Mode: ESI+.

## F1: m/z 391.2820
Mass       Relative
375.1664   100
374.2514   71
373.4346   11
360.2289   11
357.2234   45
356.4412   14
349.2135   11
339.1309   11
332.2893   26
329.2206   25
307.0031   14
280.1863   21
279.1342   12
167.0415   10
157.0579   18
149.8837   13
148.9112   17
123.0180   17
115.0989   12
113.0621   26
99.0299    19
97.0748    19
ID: By mass alone: 123.0180 C5H3N2O2+. It comes off at 13 s.

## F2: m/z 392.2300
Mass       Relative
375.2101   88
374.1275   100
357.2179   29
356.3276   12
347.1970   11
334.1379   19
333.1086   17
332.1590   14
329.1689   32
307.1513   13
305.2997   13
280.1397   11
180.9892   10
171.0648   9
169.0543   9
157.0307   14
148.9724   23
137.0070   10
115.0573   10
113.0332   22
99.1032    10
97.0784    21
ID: By mass alone: 171.0648 C8H11O4+. It comes off at 25 s.

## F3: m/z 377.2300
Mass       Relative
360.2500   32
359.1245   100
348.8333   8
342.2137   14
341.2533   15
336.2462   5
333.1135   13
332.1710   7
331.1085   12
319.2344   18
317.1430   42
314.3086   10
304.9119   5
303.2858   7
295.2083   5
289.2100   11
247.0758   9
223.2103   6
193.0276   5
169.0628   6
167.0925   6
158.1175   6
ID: Losses from the precursor: HCl to 341.2533. By mass alone: 167.0925 C7H11N4O+, 158.1175 C8H16NO2+. It comes off at 75 s.

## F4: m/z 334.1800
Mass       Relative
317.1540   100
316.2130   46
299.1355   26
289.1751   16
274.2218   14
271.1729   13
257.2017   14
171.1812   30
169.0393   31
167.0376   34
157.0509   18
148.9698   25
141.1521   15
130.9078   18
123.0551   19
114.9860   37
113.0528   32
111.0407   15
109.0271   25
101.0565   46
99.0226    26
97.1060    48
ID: Losses from the precursor: NH3 to 317.1540. By mass alone: 123.0551 C6H7N2O+. It comes off at 181 s.

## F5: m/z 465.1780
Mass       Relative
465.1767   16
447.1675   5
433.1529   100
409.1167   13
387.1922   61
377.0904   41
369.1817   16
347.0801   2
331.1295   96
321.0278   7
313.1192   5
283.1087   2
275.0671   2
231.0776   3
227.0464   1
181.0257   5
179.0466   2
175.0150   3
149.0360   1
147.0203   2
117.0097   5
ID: Tentative formulas, best first: C20H35O8P2+ 0.77. The first would be C20H34O8P2 as [M+H]+. Under C20H35O8P2+: main product ions: 447.1675 C20H33O7P2+, 433.1529 C19H31O7P2+, 409.1167 C16H27O8P2+, 377.0904 C15H23O7P2+, 369.1817 C19H30O5P+, 321.0278 C11H15O7P2+, 313.1192 C15H22O5P+, 181.0257 C5H10O5P+. Losses from the precursor: CH4O to 433.1529, C4H8 to 409.1167. It comes off at 207 s.

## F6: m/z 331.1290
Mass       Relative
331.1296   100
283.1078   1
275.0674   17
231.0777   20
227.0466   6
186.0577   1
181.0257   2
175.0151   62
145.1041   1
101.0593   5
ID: Ion formula probably C15H24O6P+. It comes off at 224 s.
Annotated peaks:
  331.1296 C15H24O6P+ precursor
  275.0674 C11H16O6P+ (loss of C4H8)
  231.0777 C10H16O4P+ (loss of C5H8O2)
  227.0466 C10H12O4P+ (loss of C5H12O2)
  175.0151 C6H8O4P+ (loss of C9H16O2)
  101.0593 C5H9O2+
Structure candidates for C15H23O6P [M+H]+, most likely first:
  CCCCOP(=O)(OCC1(CO)COC1)Oc1ccccc1 (in silico) (0.15)
  something else (0.85)

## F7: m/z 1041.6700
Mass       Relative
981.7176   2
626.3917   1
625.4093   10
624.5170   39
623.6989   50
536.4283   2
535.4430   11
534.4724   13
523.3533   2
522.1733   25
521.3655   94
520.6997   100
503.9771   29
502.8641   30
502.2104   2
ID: Ion formula probably C52H101N2O14P2+. What was isolated is the M+2 isotope of that ion. It comes off at 404 s.

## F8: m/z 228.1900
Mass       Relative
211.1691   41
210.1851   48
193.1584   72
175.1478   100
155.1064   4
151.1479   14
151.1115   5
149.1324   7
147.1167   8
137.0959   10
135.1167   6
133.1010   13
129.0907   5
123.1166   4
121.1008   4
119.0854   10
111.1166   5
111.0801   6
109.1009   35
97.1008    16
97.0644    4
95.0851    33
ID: Unassigned. It comes off at 577 s.

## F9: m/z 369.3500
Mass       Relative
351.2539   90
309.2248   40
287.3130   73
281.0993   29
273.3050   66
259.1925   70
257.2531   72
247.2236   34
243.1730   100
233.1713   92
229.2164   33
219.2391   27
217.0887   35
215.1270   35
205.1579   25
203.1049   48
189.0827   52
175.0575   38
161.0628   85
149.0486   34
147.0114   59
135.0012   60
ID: The ion is C27H45+. A better scan would help confirm this. Much of the strong signal is not assigned to this ion. It comes off at 623 s.

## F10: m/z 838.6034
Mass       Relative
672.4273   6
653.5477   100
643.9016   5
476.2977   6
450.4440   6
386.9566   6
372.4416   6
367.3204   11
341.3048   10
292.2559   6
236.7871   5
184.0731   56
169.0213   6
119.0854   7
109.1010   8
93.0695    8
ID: By mass alone: 119.0854 C9H11+, 109.1010 C8H13+, 93.0695 C7H9+. It comes off at 1022 s.

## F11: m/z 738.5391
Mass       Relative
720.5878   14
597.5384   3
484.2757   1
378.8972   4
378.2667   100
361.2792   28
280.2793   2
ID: The ion is C42H77NO7P+. Class: Glycerophospholipids. A better scan would help confirm this. It comes off at 1252 s.

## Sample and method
Organism: Homo sapiens
Mass spectrometer: LTQ Velos ETD
Study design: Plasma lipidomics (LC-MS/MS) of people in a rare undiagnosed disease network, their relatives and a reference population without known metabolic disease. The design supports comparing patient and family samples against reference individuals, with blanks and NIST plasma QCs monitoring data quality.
Method: LC-MS/MS lipidomics positive mode
Clinical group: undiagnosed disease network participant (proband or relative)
Material: blood plasma
Dataset: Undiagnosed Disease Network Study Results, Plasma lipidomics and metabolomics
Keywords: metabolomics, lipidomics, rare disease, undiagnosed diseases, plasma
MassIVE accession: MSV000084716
